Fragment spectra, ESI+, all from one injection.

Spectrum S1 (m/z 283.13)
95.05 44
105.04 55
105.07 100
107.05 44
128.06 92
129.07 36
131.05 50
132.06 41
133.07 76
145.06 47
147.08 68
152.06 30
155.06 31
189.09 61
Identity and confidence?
Best ion formula, uncertain: C18H19O3+. It comes off at 4.2 min.

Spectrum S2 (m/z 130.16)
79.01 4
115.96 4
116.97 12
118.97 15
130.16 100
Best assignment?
Best ion formula, uncertain: C8H20N+. A better scan would help confirm this. It comes off at 5.6 min.

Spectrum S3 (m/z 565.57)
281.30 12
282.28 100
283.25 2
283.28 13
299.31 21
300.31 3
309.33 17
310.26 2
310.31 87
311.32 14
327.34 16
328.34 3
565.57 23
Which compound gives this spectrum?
[M+H]+ of C36H72N2O2; probably N-[2-(hexadecanoylamino)ethyl]octadecanamide, CCCCCCCCCCCCCCCCCC(=O)NCCNC(=O)CCCCCCCCCCCCCCC or a near isomer. Likely class: Fatty Acyls. It comes off at 5.7 min.
Ranked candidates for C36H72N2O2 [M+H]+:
- N-[2-(hexadecanoylamino)ethyl]octadecanamide, CCCCCCCCCCCCCCCCCC(=O)NCCNC(=O)CCCCCCCCCCCCCCC: 0.73
- something else: 0.27

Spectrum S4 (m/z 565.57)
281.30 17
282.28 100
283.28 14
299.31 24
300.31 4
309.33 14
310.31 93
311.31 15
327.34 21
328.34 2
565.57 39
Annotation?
[M+H]+ of C36H72N2O2; a weak lead is N-[2-(hexadecanoylamino)ethyl]octadecanamide, CCCCCCCCCCCCCCCCCC(=O)NCCNC(=O)CCCCCCCCCCCCCCC or something close to it. A better scan would help confirm this. It comes off at 5.7 min.
Ranked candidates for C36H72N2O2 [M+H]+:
- N-[2-(hexadecanoylamino)ethyl]octadecanamide, CCCCCCCCCCCCCCCCCC(=O)NCCNC(=O)CCCCCCCCCCCCCCC: 0.69
- something else: 0.31

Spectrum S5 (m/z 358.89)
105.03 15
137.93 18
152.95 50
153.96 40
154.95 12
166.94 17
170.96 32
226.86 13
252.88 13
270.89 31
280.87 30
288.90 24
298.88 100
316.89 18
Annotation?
Likely inorganic or metal-containing ion. A better scan would help confirm this. It comes off at 5.9 min.

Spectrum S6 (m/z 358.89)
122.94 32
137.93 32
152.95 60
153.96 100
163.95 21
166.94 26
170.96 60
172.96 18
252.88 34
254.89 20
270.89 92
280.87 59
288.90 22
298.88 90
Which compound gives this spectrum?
Likely inorganic or metal-containing ion. A better scan would help confirm this. It comes off at 5.9 min.

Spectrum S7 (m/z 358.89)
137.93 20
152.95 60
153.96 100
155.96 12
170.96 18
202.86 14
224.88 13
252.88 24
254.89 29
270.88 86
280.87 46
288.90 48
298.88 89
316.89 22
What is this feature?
Likely inorganic or metal-containing ion. A better scan would help confirm this. It comes off at 6.1 min.

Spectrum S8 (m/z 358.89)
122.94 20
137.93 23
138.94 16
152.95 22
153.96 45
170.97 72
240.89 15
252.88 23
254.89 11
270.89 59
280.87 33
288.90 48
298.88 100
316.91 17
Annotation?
Likely inorganic or metal-containing ion. A better scan would help confirm this. It comes off at 6.2 min.

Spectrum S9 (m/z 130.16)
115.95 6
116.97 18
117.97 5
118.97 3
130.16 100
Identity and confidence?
Best ion formula, uncertain: C8H20N+. A better scan would help confirm this. It comes off at 6.3 min.

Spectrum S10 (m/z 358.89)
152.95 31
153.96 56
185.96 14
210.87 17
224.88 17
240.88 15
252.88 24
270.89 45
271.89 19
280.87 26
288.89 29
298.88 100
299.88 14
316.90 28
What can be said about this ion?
Likely inorganic or metal-containing ion. A better scan would help confirm this. It comes off at 6.4 min.

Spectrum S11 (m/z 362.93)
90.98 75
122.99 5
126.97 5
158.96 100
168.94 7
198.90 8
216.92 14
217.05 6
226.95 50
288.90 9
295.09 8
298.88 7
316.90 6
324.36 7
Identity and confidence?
Likely inorganic or metal-containing ion. It comes off at 7.7 min.

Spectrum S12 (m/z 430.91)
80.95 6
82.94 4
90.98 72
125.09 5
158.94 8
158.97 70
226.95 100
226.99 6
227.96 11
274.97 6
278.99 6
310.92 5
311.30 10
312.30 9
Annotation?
Likely inorganic or metal-containing ion. It comes off at 7.7 min.

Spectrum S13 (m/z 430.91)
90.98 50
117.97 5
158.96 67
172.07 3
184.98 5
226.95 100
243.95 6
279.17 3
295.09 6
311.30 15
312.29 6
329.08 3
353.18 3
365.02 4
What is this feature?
Likely inorganic or metal-containing ion. It comes off at 7.7 min.

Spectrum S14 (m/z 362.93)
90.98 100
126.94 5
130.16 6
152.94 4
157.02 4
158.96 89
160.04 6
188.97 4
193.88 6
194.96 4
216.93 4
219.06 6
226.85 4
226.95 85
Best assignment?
Likely inorganic or metal-containing ion. It comes off at 7.7 min.

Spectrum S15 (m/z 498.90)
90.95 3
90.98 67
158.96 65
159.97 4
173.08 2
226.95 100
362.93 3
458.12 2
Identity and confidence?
Reads as salt cluster ion (C7H3O10F6Na6+). It comes off at 7.7 min.

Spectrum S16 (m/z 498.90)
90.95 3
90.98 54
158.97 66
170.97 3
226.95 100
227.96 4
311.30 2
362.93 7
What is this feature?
Likely inorganic or metal-containing ion. It comes off at 7.8 min.

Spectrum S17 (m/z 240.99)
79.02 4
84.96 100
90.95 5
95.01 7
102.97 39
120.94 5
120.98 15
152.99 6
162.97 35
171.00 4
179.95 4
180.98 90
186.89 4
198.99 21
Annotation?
Likely inorganic or metal-containing ion. It comes off at 8.2 min.

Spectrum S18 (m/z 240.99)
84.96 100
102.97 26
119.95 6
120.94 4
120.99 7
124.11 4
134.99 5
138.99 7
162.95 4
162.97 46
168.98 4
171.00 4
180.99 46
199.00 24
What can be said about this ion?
Likely inorganic or metal-containing ion. It comes off at 8.3 min.

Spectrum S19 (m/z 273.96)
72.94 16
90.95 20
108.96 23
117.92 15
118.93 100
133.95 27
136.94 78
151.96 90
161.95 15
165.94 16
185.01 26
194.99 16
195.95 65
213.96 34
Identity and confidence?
Likely inorganic or metal-containing ion. It comes off at 8.3 min.

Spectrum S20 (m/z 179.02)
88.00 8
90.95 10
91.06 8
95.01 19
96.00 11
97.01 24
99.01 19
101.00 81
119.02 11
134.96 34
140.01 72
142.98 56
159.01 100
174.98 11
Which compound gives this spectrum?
The ion is C4H12NaO2S2+. Another ion of the same compound would help confirm this. It comes off at 8.3 min.

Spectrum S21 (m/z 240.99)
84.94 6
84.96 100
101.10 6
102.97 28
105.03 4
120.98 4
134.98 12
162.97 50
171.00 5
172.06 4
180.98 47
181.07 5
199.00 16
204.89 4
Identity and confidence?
Likely inorganic or metal-containing ion. It comes off at 8.5 min.

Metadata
Instrument: Maxis II HD Bruker q-TOF
Study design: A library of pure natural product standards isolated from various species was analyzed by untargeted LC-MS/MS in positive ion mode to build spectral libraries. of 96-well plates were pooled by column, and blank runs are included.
Run type: standard
Title: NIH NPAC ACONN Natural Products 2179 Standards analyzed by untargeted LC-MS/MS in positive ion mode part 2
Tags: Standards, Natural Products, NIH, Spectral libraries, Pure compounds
